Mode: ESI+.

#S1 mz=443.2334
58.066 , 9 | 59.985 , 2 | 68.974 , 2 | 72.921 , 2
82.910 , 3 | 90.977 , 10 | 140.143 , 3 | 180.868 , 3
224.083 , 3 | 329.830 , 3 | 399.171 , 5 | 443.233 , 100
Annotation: Tentative composition C28H31N2O3+. Retention 4.4 min.

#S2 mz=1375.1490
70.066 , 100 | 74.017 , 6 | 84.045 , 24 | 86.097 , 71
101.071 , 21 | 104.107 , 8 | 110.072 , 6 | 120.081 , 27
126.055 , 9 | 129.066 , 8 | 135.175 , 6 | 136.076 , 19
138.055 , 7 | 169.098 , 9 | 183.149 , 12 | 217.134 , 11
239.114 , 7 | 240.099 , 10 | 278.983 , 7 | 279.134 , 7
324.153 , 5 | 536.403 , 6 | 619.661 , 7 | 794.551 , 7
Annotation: Low-mass fragments fit 169.098 C8H13N2O2+, 138.055 C7H8NO2+, 136.076 C8H10NO+, 129.066 C5H9N2O2+, 126.055 C6H8NO2+, 120.081 C8H10N+, 110.072 C5H8N3+, 104.107 C5H14NO+, 101.071 C4H9N2O+, 86.097 C5H12N+, 84.045 C4H6NO+, 70.066 C4H8N+. Commonly read as 136.076 (tyrosine immonium), 120.081 (phenylalanine immonium), 86.097 (leucine or isoleucine immonium), though other structures fit. Retention 4.7 min.

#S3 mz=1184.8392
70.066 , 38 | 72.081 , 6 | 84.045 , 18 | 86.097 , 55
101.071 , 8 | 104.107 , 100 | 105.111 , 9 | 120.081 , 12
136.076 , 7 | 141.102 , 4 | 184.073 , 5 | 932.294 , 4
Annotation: [M+H]+ of C62H109N11O11; a weak lead is CC=CCC(C)C=C1C(=O)NC(CC)C(=O)N(C)CC(=O)N(C)C(CC(C)C)C(=O)NC(C(C)C)C(=O)N(C)C(CC(C)C)C(=O)NC(C)C(=O)NC(C)C(=O)N(C)C(CC(C)C)C(=O)N(C)C(CC(C)C)C(=O)N(C)C(C(C)C)C(=O)N1C or something close to it. Class: Peptidomimetics. Estimated probability 0.52. Retention 4.9 min.
Fragment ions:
  m/z 70.066 C4H8N+
  m/z 72.081 C4H10N+
  m/z 84.045 C4H6NO+
  m/z 86.097 C5H12N+
  m/z 101.071 C4H9N2O+
  m/z 104.107 C5H14NO+
  m/z 120.081 C8H10N+
  m/z 136.076 C8H10NO+
  m/z 141.102 C7H13N2O+

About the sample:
Organism or sample type: Mus musculus
Acquired on: Q Exactive
This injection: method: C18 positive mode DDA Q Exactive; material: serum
Dataset: Maternal Infant Mouse Antibiotics
Repository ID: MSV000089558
